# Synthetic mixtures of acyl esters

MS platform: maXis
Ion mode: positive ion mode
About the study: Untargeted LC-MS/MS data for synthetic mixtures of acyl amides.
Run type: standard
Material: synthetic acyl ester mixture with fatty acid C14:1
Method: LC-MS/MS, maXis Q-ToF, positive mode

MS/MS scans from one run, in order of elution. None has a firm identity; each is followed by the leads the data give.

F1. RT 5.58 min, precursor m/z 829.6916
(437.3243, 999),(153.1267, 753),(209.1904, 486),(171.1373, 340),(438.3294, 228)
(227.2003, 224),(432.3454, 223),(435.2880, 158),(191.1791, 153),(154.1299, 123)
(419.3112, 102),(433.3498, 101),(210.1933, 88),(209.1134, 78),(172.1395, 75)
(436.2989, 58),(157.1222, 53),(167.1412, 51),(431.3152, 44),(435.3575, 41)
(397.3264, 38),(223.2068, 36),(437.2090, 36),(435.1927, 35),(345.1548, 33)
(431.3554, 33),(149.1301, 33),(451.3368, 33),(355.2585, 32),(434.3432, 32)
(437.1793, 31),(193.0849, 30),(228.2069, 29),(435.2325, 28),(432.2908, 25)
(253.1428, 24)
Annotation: By mass alone: 171.1373 C10H19O2+, 157.1222 C9H17O2+, 153.1267 C10H17O+.

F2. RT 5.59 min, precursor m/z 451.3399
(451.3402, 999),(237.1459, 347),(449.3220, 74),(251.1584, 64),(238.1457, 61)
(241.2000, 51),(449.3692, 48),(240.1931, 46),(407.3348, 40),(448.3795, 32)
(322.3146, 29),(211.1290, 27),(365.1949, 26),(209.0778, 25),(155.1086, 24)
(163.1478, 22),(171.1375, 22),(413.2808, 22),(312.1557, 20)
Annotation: By mass alone: 171.1375 C10H19O2+, 163.1478 C12H19+.

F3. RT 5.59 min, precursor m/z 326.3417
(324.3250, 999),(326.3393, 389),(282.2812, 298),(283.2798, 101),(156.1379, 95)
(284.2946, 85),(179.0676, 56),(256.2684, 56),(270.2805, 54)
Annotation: Tentative composition C21H44NO+.

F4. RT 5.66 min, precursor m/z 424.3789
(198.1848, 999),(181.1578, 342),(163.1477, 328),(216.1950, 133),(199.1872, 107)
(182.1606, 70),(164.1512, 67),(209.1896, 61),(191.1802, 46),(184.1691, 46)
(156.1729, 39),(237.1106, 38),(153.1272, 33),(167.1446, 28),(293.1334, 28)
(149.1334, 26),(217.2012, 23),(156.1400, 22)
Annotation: Ion C26H50NO3+, likely [M+H]+ of C26H49NO3; structure open.

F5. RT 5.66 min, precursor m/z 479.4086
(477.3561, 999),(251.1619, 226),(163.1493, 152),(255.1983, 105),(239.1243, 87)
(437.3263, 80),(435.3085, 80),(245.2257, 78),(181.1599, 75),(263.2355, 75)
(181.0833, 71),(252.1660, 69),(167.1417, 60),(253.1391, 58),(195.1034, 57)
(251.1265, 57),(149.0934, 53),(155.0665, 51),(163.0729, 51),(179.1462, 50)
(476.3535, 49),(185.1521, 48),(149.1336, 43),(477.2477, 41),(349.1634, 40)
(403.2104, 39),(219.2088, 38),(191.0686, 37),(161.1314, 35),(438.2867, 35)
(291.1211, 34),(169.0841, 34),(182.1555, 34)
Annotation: Tentative composition C30H55O4+. A better scan would help confirm this.

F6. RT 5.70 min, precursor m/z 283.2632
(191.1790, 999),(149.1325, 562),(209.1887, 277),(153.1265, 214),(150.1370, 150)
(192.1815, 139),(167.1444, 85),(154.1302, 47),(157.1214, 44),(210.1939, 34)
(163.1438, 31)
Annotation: Ion C18H35O2+, likely [M+H]+ of C18H34O2; structure open. Much of the strong signal is not assigned to this ion.

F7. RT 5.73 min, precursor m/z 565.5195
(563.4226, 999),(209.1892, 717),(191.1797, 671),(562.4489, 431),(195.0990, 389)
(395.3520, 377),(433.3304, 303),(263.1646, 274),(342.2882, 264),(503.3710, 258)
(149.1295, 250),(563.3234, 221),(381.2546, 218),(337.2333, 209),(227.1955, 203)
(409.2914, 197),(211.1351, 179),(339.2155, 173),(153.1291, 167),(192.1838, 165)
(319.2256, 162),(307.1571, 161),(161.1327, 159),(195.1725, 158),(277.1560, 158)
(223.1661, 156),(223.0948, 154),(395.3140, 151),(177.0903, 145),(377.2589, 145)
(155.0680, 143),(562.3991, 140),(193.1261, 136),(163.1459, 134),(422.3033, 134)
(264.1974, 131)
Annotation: Tentative composition C36H69O4+.

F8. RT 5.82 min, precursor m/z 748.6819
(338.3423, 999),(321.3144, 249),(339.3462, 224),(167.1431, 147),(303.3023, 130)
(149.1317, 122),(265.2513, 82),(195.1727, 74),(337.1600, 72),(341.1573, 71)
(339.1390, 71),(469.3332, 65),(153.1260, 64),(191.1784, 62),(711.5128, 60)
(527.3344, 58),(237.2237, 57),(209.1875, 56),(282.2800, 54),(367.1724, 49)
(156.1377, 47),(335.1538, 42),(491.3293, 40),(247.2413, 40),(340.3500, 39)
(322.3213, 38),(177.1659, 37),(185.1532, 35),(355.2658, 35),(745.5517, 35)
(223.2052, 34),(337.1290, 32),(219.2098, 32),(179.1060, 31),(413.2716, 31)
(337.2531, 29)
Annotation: By mass alone: 167.1431 C11H19O+, 149.1317 C11H17+.

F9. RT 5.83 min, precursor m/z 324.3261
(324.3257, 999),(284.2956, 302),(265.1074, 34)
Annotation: Tentative composition C21H42NO+. A better scan would help confirm this.

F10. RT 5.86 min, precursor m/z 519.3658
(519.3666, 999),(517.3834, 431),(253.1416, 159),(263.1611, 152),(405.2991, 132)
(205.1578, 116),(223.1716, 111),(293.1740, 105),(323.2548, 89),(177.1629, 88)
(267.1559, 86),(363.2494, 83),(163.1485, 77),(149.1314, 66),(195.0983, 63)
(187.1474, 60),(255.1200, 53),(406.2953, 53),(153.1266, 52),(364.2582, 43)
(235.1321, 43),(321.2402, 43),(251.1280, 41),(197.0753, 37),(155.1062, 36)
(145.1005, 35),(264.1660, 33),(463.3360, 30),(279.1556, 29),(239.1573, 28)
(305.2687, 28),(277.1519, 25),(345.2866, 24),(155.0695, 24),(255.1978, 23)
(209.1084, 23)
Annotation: Tentative composition C29H52NaO6+. This ion alone may not settle the call.

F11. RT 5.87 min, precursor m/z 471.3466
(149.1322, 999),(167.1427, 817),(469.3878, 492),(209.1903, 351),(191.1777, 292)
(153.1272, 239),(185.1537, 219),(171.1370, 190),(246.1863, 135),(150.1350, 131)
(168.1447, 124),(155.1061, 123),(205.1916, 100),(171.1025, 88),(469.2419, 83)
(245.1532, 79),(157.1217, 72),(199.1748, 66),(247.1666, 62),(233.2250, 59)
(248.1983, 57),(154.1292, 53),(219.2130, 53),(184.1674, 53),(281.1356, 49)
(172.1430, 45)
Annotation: Ion C30H47O4+, likely [M+H]+ of C30H46O4; structure open.

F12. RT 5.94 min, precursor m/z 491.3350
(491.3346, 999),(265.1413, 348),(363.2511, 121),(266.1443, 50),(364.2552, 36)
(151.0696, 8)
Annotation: Ion C27H48NaO6+, likely [M+Na]+ of C27H48O6; structure open. A better scan would help confirm this.

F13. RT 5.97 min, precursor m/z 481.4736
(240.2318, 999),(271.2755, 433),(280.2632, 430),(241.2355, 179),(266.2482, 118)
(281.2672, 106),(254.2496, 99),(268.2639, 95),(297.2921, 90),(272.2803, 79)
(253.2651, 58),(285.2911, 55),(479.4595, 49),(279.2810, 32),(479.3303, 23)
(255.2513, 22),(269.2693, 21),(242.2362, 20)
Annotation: Ion C30H61N2O2+, likely [M+H]+ of C30H60N2O2; structure open. Class: Fatty Acyls. A better scan would help confirm this.
Ranked candidates for C30H60N2O2 [M+H]+: CCCCCCCCCCCCC(=O)NCCCCNC(=O)CCCCCCCCCCCC (in silico) 0.11 | something else 0.89

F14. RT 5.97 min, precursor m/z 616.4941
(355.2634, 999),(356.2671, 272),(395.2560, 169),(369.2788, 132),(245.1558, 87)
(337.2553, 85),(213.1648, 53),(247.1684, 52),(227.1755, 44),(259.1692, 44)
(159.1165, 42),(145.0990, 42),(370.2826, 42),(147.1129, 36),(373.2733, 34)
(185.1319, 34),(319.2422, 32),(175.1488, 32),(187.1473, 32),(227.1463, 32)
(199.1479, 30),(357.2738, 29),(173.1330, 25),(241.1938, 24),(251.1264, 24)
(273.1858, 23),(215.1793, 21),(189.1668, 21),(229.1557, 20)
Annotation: Tentative composition C38H66NO5+.

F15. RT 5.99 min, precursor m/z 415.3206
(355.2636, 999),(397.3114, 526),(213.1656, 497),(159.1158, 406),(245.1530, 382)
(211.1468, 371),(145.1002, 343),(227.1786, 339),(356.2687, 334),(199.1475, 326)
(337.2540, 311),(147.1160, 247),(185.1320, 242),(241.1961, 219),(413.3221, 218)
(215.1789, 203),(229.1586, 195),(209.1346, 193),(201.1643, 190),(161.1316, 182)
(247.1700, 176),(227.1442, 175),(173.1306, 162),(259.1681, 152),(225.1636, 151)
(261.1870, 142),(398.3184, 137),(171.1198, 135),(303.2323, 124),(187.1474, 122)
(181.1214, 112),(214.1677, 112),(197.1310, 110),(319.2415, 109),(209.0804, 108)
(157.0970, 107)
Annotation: Composition C27H43O3+; not identified further.

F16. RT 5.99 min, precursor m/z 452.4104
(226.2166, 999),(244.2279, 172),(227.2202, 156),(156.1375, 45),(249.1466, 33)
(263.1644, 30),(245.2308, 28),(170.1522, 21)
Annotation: Composition C28H54NO3+; not identified further. A better scan would help confirm this.
